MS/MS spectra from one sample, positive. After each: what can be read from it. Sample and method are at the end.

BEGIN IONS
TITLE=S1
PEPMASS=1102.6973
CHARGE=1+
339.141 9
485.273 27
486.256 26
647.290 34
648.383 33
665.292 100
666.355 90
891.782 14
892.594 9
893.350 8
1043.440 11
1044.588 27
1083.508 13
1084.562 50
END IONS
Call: [M+H]+ of C60H92N8O11; a weak lead is Aureobasidin A, CCC(C)C1NC(=O)C2CCCN2C(=O)C(Cc2ccccc2)N(C)C(=O)C(Cc2ccccc2)NC(=O)C(C(C)C)N(C)C(=O)C(C(C)CC)OC(=O)C(C(C)(C)O)N(C)C(=O)C(CC(C)C)NC(=O)C(C(C)C)N(C)C1=O or something close to it. What was isolated is the M+1 isotope of that ion. tR 9.2 min. Collision energy 35.

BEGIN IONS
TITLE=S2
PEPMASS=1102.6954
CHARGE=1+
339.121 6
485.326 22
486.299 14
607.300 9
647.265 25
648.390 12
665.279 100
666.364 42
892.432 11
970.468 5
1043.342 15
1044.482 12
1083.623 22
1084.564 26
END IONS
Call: [M+H]+ of C60H92N8O11; a weak lead is Aureobasidin A, CCC(C)C1NC(=O)C2CCCN2C(=O)C(Cc2ccccc2)N(C)C(=O)C(Cc2ccccc2)NC(=O)C(C(C)C)N(C)C(=O)C(C(C)CC)OC(=O)C(C(C)(C)O)N(C)C(=O)C(CC(C)C)NC(=O)C(C(C)C)N(C)C1=O or something close to it. What was isolated is the M+1 isotope of that ion. tR 9.2 min. Collision energy 35.

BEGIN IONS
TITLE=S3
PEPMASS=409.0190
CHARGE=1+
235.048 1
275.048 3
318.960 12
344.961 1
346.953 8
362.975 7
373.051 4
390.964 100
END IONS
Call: Reads as inorganic or metal-containing ion. This scan alone may not settle the call. tR 9.2 min. Collision energy 35.

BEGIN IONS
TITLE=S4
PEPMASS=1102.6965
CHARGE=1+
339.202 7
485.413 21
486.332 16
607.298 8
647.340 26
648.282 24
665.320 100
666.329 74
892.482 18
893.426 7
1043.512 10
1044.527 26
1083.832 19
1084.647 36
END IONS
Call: [M+H]+ of C60H92N8O11; a weak lead is Aureobasidin A, CCC(C)C1NC(=O)C2CCCN2C(=O)C(Cc2ccccc2)N(C)C(=O)C(Cc2ccccc2)NC(=O)C(C(C)C)N(C)C(=O)C(C(C)CC)OC(=O)C(C(C)(C)O)N(C)C(=O)C(CC(C)C)NC(=O)C(C(C)C)N(C)C1=O or something close to it. What was isolated is the M+1 isotope of that ion. tR 9.2 min. Collision energy 35.

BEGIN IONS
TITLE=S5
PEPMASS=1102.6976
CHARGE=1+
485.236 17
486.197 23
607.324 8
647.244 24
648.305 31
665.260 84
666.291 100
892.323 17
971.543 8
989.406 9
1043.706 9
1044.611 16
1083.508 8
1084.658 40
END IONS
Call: [M+H]+ of C60H92N8O11; a weak lead is Aureobasidin A, CCC(C)C1NC(=O)C2CCCN2C(=O)C(Cc2ccccc2)N(C)C(=O)C(Cc2ccccc2)NC(=O)C(C(C)C)N(C)C(=O)C(C(C)CC)OC(=O)C(C(C)(C)O)N(C)C(=O)C(CC(C)C)NC(=O)C(C(C)C)N(C)C1=O or something close to it. What was isolated is the M+1 isotope of that ion. tR 9.3 min. Collision energy 35.

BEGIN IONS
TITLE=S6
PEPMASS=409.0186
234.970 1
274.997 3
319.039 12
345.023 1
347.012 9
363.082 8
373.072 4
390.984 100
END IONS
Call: Reads as inorganic or metal-containing ion. This scan alone may not settle the call. tR 9.2 min. Collision energy 35.

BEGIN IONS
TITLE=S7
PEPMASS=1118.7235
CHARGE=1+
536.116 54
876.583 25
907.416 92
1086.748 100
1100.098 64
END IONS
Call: Best ion formula, uncertain: C60H96N9O11+. This ion alone may not settle the call. Much of the strong signal is not assigned to this ion. tR 9.1 min. Collision energy 35.

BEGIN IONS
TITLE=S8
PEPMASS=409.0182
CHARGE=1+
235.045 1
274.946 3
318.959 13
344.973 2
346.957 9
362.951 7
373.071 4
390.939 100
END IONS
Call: Reads as inorganic or metal-containing ion. This scan alone may not settle the call. tR 9.3 min. Collision energy 35.

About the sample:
Source given for the study: Brassica oleracea var. capitata
MS platform: LTQ-FT (Thermo Fisher Scientific)
Sample: organism: Brassica oleracea var. capitata; tissue: leaf; cultivar: Kinkei201gou
Project: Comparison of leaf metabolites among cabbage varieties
